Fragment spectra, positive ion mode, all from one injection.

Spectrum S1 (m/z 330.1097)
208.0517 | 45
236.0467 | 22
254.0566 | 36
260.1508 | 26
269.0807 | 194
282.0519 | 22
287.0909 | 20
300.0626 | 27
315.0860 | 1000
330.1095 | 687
Reads as metal adduct ion. Estimated probability 0.59. RT = 232 s

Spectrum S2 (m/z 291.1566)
71.0494 | 80 (C4H7O+)
81.0700 | 117 (C6H9+)
93.0697 | 71 (C7H9+)
95.0858 | 94 (C7H11+)
99.0440 | 69 (C5H7O2+)
105.0698 | 90 (C8H9+)
107.0853 | 89 (C8H11+)
109.0645 | 90 (C7H9O+)
119.0852 | 85 (C9H11+)
123.0801 | 115 (C8H11O+)
125.0962 | 179 (C8H13O+)
127.1115 | 76 (C8H15O+)
135.0801 | 89 (C9H11O+)
145.1010 | 86 (C11H13+)
149.0959 | 77 (C10H13O+)
161.0961 | 79 (C11H13O+)
163.1119 | 149 (C11H15O+)
187.1115 | 144 (C13H15O+)
205.1219 | 220 (C13H17O2+ (loss of C2H7NaO2))
255.1738 | 70
273.1847 | 201
291.1567 | 1000 (C15H24NaO4+ precursor)
Best ion formula, uncertain: C15H24NaO4+. Estimated probability 0.54. RT = 239 s

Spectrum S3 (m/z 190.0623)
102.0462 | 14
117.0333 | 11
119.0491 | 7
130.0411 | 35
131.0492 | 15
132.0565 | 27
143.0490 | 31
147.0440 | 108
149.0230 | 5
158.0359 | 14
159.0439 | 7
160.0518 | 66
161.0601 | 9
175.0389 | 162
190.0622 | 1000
Likely calcium adduct ion: CaC5H14N2O3+. Estimated probability 0.70. RT = 233 s

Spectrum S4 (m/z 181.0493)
65.0389 | 106 (C5H5+)
67.0544 | 60 (C5H7+)
79.0544 | 36 (C6H7+)
85.0285 | 77 (C4H5O2+ (loss of C5H4O2))
93.0697 | 57 (C7H9+ (loss of C2O4))
95.0488 | 65 (C6H7O+ (loss of C3H2O3))
97.0647 | 78 (C6H9O+ (loss of C3O3))
107.0855 | 41
110.0364 | 57 (C6H6O2+•)
111.0438 | 56 (C6H7O2+ (loss of C3H2O2))
121.0646 | 81
121.1012 | 96
123.0803 | 40
125.0599 | 53 (C7H9O2+ (loss of C2O2))
135.0804 | 81
135.1166 | 35
137.0595 | 116 (C8H9O2+ (loss of CO2))
138.0306 | 35 (C7H6O3+•)
142.0257 | 38 (C6H6O4+•)
163.1116 | 44
171.0652 | 198
181.0493 | 1000 (C9H9O4+ precursor)
[M+H-H2O]+ of C9H10O5; best candidate, uncertain: Syringic acid, COc1cc(C(=O)O)cc(OC)c1O. Estimated probability 0.55. RT = 224 s.
Candidates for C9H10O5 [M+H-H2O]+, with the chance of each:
- 55% Syringic acid, COc1cc(C(=O)O)cc(OC)c1O
- 5% 3-Hydroxy-4,5-dimethoxybenzoic acid, COc1cc(C(=O)O)cc(O)c1OC
- 40% something else

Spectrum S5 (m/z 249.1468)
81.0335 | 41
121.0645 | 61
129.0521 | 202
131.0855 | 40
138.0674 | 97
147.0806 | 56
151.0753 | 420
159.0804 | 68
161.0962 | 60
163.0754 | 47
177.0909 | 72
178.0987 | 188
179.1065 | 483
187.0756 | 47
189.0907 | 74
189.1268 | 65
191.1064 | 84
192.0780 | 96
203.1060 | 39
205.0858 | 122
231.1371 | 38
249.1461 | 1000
Losses from the precursor: C2H4O2 to 189.1268. Small ions: 131.0855 C10H11+, 121.0645 C8H9O+, 81.0335 C5H5O+. RT = 218 s

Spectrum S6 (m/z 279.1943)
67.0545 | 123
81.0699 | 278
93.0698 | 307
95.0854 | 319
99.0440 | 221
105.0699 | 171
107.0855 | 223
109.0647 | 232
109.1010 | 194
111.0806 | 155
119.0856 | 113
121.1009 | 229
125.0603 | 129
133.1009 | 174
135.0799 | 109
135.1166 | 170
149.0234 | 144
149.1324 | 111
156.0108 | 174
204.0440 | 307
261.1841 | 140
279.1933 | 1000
Losses from the precursor: H2O to 261.1841. Small ions: 149.1324 C11H17+, 135.1166 C10H15+, 133.1009 C10H13+, 125.0603 C7H9O2+, 121.1009 C9H13+, 119.0856 C9H11+, 111.0806 C7H11O+, 109.1010 C8H13+, 109.0647 C7H9O+, 107.0855 C8H11+, 105.0699 C8H9+, 99.0440 C5H7O2+, 95.0854 C7H11+, 93.0698 C7H9+, 81.0699 C6H9+, 67.0545 C5H7+. RT = 239 s

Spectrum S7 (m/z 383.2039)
59.0497 | 102 (C3H7O+)
80.0234 | 130
83.0494 | 32
101.0600 | 45 (C5H9O2+)
123.0416 | 1000 (C5H8NaO2+)
136.0630 | 32
167.0676 | 203 (C7H12NaO3+)
223.0945 | 33
263.1070 | 55
266.3026 | 33
290.0929 | 46
291.1020 | 68
337.1064 | 46
351.1208 | 76
352.1323 | 44
368.1225 | 39
383.2038 | 324 (C18H32NaO7+ precursor)
Best ion formula, uncertain: C18H32NaO7+. This ion alone may not settle the call. Estimated probability 0.77. RT = 229 s

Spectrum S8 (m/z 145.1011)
56.9652 | 12
67.0546 | 10
91.0542 | 69 (C7H7+ (loss of C4H6))
97.0077 | 39
103.0540 | 12
104.0083 | 13
105.0698 | 135 (C8H9+ (loss of C3H4))
115.0541 | 30 (C9H7+ (loss of C2H6))
116.0622 | 18
117.0698 | 347 (C9H9+ (loss of C2H4))
121.9659 | 35
122.0191 | 416
128.0619 | 9
129.0694 | 11
130.0776 | 101 (C10H10+•)
143.0854 | 47
145.1011 | 1000 (C11H13+ precursor)
Ion formula C11H13+; adduct and structure open. Estimated probability 1.00. RT = 235 s.
Candidates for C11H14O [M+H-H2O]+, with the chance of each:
- 4% 4-methyl-1,2,3,4-tetrahydronaphthalen-1-ol, CC1CCC(O)c2ccccc21
- 4% 1-methyl-3,4-dihydro-2H-naphthalen-1-ol, CC1(O)CCCc2ccccc21
- 3% 2,2-dimethyl-1,3-dihydroinden-1-ol, CC1(C)Cc2ccccc2C1O
- 89% something else

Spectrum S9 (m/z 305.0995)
71.0495 | 40 (C4H7O+)
81.0701 | 37 (C6H9+)
93.0700 | 47 (C7H9+)
95.0489 | 41 (C6H7O+)
97.0640 | 26 (C6H9O+)
105.0697 | 26 (C8H9+)
107.0854 | 38 (C8H11+)
109.0648 | 47 (C7H9O+)
123.0801 | 43 (C8H11O+)
125.0959 | 36 (C8H13O+)
135.0802 | 128 (C9H11O+)
143.0848 | 30 (C11H11+)
153.0916 | 34 (C9H13O2+)
155.1064 | 29 (C9H15O2+)
157.1011 | 27 (C12H13+)
159.1168 | 44 (C12H15+)
191.1066 | 25 (C12H15O2+)
201.1260 | 28
203.1429 | 23
269.1521 | 27
287.1634 | 90
305.0994 | 1000 (C14H18NaO6+ precursor)
Best ion formula, uncertain: C14H18NaO6+. Estimated probability 0.78. RT = 240 s.
Candidates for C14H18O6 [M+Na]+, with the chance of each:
- 32% diethyl 2,5-dioxobicyclo[2.2.2]octane-1,4-dicarboxylate, CCOC(=O)C12CCC(C(=O)OCC)(CC1=O)C(=O)C2
- 8% CC1=C(CCC(C)(O)C(=O)O)C(=O)C2(C)OC2(C)C1=O
- 60% something else

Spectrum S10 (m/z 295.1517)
81.0336 | 75 (C5H5O+)
81.0700 | 48 (C6H9+)
93.0699 | 58 (C7H9+)
95.0853 | 55 (C7H11+)
99.0441 | 53 (C5H7O2+)
107.0853 | 59 (C8H11+)
109.1012 | 65 (C8H13+)
111.0802 | 49 (C7H11O+)
121.1012 | 56 (C9H13+)
125.0594 | 60 (C7H9O2+)
125.0960 | 76 (C8H13O+)
133.1010 | 60 (C10H13+)
151.0390 | 126 (C8H7O3+)
151.1118 | 71 (C10H15O+)
153.0909 | 62 (C9H13O2+)
167.1067 | 102 (C10H15O2+)
195.1020 | 81 (C11H15O3+)
197.0119 | 54
209.1169 | 98 (C12H17O3+ (loss of C2H7NaO2))
237.0908 | 51
277.1797 | 67
295.1514 | 1000 (C14H24NaO5+ precursor)
Best ion formula, uncertain: C14H24NaO5+. This ion alone may not settle the call. Estimated probability 0.86. RT = 222 s

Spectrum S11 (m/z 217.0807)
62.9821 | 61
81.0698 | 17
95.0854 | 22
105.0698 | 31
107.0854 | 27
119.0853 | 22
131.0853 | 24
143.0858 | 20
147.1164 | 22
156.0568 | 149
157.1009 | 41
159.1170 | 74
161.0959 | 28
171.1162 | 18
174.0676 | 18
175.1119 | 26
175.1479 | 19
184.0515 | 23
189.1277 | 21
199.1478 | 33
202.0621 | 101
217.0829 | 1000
Small ions: 157.1009 C12H13+, 143.0858 C11H11+, 131.0853 C10H11+, 105.0698 C8H9+. RT = 240 s

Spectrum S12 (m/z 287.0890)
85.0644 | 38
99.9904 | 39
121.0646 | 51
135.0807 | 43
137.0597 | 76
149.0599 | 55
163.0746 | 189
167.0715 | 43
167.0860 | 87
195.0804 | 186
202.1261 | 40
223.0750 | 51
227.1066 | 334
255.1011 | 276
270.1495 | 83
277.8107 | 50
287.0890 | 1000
Ion formula C14H16NaO5+; adduct and structure open. This ion alone may not settle the call. RT = 221 s

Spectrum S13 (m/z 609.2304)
52.8954 | 28
60.0248 | 30
77.9819 | 29
159.0418 | 243 (C8H8NaO2+)
165.2103 | 31
177.0520 | 35 (C8H10NaO3+)
189.0514 | 34 (C9H10NaO3+)
205.0480 | 54 (C9H10NaO4+)
234.0849 | 70
309.1336 | 34 (C16H21O6+)
331.7225 | 31
344.3035 | 33
363.1198 | 41 (C20H20NaO5+)
367.1172 | 43 (C21H19O6+)
379.1148 | 61 (C20H20NaO6+)
381.1316 | 46 (C20H22NaO6+)
382.1380 | 64 (C20H23NaO6+•)
394.1390 | 120 (C21H23NaO6+•)
397.1243 | 150 (C20H22NaO7+)
412.1493 | 577 (C21H25NaO7+•)
413.1582 | 41
609.2302 | 1000 (C31H38NaO11+ precursor)
Tentatively COc1cc(CC2COC(c3cc(OC)c(OC(CO)C(O)c4ccc(O)c(OC)c4)c(OC)c3)C2CO)ccc1O or a related isomer (C31H38O11, [M+Na]+). Estimated probability 0.51. RT = 229 s.
Candidates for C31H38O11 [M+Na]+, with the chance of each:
- 25% COc1cc(CC2COC(c3cc(OC)c(OC(CO)C(O)c4ccc(O)c(OC)c4)c(OC)c3)C2CO)ccc1O
- 24% COc1cc(C(O)C(CO)Oc2c(OC)cc(C3Oc4c(OC)cc(CCCO)cc4C3CO)cc2OC)ccc1O
- 51% something else

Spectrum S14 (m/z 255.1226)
55.0547 | 44 (C4H7+)
67.0547 | 42 (C5H7+)
69.0340 | 58 (C4H5O+)
70.0655 | 97
87.0443 | 45 (C4H7O2+)
95.0856 | 102 (C7H11+)
98.0600 | 140
105.0334 | 133 (C7H5O+)
108.9492 | 42
112.0756 | 158
123.0803 | 137 (C8H11O+)
137.0961 | 57 (C9H13O+)
141.0910 | 268 (C8H13O2+)
149.0598 | 477 (C9H9O2+)
151.0751 | 116 (C9H11O2+)
159.0559 | 44
169.0858 | 1000 (C9H13O3+ (loss of C4H6O2))
194.1540 | 290
197.1319 | 59
209.1541 | 95
219.1403 | 52
237.1631 | 59
C13H19O5+; most likely C13H18O5 as [M+H]+. No structure assigned. Estimated probability 0.81. RT = 218 s

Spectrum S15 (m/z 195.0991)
67.0545 | 166 (C5H7+)
69.0338 | 162 (C4H5O+)
71.0494 | 146 (C4H7O+)
81.0699 | 266 (C6H9+)
93.0700 | 409 (C7H9+)
95.0491 | 173 (C6H7O+)
95.0853 | 160 (C7H11+)
107.0491 | 199 (C7H7O+ (loss of C2H9NaO2))
107.0854 | 417 (C8H11+ (loss of CH5NaO3))
119.0855 | 189 (C9H11+ (loss of H5NaO3))
121.1011 | 625 (C9H13+ (loss of H3NaO3))
135.0436 | 288
135.0805 | 323 (C9H11O+ (loss of H5NaO2))
135.1167 | 489
136.0468 | 440
137.0960 | 1000 (C9H13O+ (loss of H3NaO2))
139.0748 | 147 (C8H11O2+ (loss of CH5NaO))
149.0959 | 224
153.0908 | 397 (C9H13O2+ (loss of H3NaO))
159.1166 | 171
177.1275 | 416
195.1005 | 657 (C9H16NaO3+ precursor)
Best ion formula, uncertain: C9H16NaO3+. This spectrum alone may not be enough to confirm it. Estimated probability 0.73. RT = 237 s

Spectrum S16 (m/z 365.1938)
93.0701 | 26 (C7H9+)
107.0858 | 35 (C8H11+)
109.1020 | 21 (C8H13+)
119.9444 | 21
123.0415 | 34 (C5H8NaO2+)
125.0588 | 24 (C7H9O2+)
125.0968 | 23 (C8H13O+)
249.1103 | 63 (C12H18NaO4+)
307.1499 | 34
347.1843 | 53 (C18H28NaO5+ (loss of H2O))
365.1927 | 1000 (C18H30NaO6+ precursor)
Best ion formula, uncertain: C18H30NaO6+. Estimated probability 0.81. RT = 230 s

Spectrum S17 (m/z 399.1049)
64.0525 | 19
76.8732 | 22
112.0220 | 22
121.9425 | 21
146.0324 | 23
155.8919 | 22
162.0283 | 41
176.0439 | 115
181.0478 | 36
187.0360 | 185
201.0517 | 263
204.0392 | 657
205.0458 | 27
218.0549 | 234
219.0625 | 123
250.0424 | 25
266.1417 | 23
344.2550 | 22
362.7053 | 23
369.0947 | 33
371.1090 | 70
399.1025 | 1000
Losses from the precursor: CO to 371.1090. RT = 222 s

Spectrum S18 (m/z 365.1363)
71.0493 | 26 (C4H7O+)
84.0961 | 24
93.0698 | 50 (C7H9+)
99.0442 | 48 (C5H7O2+)
105.0698 | 27 (C8H9+)
111.0801 | 31 (C7H11O+)
123.0419 | 31 (C5H8NaO2+)
132.0774 | 26
183.1163 | 30 (C14H15+)
218.0183 | 30 (C9H7NaO5+•)
251.1302 | 28
308.9521 | 36
347.1841 | 93
365.1360 | 1000 (C20H22NaO5+ precursor)
Best ion formula, uncertain: C20H22NaO5+. This spectrum alone may not be enough to confirm it. Estimated probability 0.60. RT = 241 s

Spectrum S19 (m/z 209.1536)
55.0183 | 419 (C3H3O+)
81.0699 | 312 (C6H9+)
93.0335 | 307 (C6H5O+)
93.0699 | 465 (C7H9+)
99.0440 | 355 (C5H7O2+)
106.0412 | 451 (C7H6O+•)
109.0647 | 300 (C7H9O+)
111.0440 | 432 (C6H7O2+ (loss of C7H14))
111.0803 | 297 (C7H11O+ (loss of C6H10O))
121.0647 | 720 (C8H9O+ (loss of C5H12O))
121.1009 | 340 (C9H13+ (loss of C4H8O2))
125.0597 | 396 (C7H9O2+ (loss of C6H12))
133.1010 | 365 (C10H13+ (loss of C3H8O2))
145.1010 | 315 (C11H13+ (loss of C2H8O2))
149.0597 | 1000
149.0960 | 366 (C10H13O+ (loss of C3H8O))
151.1117 | 472 (C10H15O+ (loss of C3H6O))
163.1115 | 625 (C11H15O+ (loss of C2H6O))
177.0543 | 608
191.1063 | 839
191.1426 | 303 (C13H19O+ (loss of H2O))
209.1527 | 515 (C13H21O2+ precursor)
C13H21O2+; most likely C13H20O2 as [M+H]+. No structure assigned. Estimated probability 0.90. RT = 213 s

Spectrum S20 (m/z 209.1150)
55.0183 | 199 (C3H3O+)
91.0542 | 123 (C7H7+)
93.0336 | 176 (C6H5O+)
93.0699 | 189 (C7H9+)
95.0855 | 119 (C7H11+)
106.0412 | 174
107.0856 | 178 (C8H11+)
121.0646 | 361 (C8H9O+ (loss of C2H9NaO2))
121.1009 | 125 (C9H13+ (loss of CH5NaO3))
123.0805 | 139 (C8H11O+ (loss of C2H7NaO2))
125.0598 | 178 (C7H9O2+ (loss of C3H9NaO))
133.1010 | 127 (C10H13+ (loss of H5NaO3))
149.0596 | 478
149.1324 | 133
151.1118 | 155 (C10H15O+ (loss of H3NaO2))
153.0909 | 122 (C9H13O2+ (loss of CH5NaO))
163.1117 | 121
173.1323 | 110
177.0543 | 295
181.0860 | 111
191.1065 | 127
209.1149 | 1000 (C10H18NaO3+ precursor)
Best ion formula, uncertain: C10H18NaO3+. This spectrum alone may not be enough to confirm it. Estimated probability 0.73. RT = 225 s

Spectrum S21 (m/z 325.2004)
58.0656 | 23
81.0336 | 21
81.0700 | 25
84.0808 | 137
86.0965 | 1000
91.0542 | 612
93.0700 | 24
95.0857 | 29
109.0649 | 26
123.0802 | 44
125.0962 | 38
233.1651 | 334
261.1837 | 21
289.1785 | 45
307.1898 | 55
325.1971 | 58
Small ions: 91.0542 C7H7+, 86.0965 C5H12N+, 84.0808 C5H10N+. RT = 242 s

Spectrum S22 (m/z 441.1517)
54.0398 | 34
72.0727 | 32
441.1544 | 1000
Best ion formula, uncertain: C22H26NaO8+. This scan alone may not settle the call. RT = 230 s

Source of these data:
Source given for the study: environmental samples
MS platform: Q Exactive
Preparation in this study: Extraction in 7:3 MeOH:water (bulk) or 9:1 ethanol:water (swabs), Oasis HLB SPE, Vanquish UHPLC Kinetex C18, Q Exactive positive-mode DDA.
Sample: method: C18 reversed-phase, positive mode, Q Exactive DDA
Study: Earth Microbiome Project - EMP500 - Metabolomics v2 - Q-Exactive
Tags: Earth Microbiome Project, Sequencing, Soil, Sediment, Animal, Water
